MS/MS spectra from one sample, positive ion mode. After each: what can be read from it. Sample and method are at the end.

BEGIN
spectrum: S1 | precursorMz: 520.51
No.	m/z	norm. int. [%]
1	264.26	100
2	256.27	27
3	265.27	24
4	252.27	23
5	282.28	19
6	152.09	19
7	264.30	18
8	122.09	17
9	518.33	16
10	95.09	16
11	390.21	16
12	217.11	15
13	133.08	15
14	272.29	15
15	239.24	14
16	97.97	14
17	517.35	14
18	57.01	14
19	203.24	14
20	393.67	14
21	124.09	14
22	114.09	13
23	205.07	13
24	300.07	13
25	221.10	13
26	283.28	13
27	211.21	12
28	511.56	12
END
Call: The ion is C34H66NO2+. Retention 10.9 min.

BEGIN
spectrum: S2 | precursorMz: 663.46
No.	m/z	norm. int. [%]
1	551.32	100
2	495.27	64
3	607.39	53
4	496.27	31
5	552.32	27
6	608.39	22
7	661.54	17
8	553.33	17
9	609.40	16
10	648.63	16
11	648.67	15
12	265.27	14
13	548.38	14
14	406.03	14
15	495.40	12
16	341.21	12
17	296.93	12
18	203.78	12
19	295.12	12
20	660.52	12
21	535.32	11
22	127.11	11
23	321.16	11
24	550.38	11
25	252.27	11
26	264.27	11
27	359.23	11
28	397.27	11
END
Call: Ion formula probably C42H64O4P+. Retention 11.4 min.

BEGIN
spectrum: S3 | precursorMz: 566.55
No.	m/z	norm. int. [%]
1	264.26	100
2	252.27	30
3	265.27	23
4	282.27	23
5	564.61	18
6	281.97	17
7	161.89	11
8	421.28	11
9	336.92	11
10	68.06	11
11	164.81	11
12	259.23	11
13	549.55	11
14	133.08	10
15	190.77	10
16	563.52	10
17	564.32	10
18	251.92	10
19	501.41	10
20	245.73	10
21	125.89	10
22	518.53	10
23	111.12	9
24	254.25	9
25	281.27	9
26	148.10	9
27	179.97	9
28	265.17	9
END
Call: Ion formula probably C36H72NO3+. Retention 12.1 min.

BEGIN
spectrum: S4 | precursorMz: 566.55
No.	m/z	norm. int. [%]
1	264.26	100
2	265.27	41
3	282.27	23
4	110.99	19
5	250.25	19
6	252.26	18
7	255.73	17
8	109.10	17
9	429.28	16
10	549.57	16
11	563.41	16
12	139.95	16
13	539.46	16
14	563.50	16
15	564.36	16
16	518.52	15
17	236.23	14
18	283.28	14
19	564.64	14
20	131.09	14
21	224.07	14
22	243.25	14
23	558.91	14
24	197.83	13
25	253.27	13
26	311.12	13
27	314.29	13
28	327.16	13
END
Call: Ion formula probably C36H72NO3+. A better scan would help confirm this. Retention 12.2 min.

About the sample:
Organism: Homo sapiens
MS platform: maXis
Study design: Longitudinal sputum from cystic fibrosis patients was profiled by LC-MS/MS to see how pulmonary exacerbation, treatment and recovery change the sputum metabolome. Samples come from several patients, with one patient followed in depth, including daily samples through treatment of one exacerbation.
Sample metadata: extract: ethyl acetate then methanol; clinical group: cystic fibrosis; material: sputum; method: LC-MS/MS positive mode, maXis qTOF
Study: Longitudinal CF Sputum Through Exacerbation UPLC-MS/MS
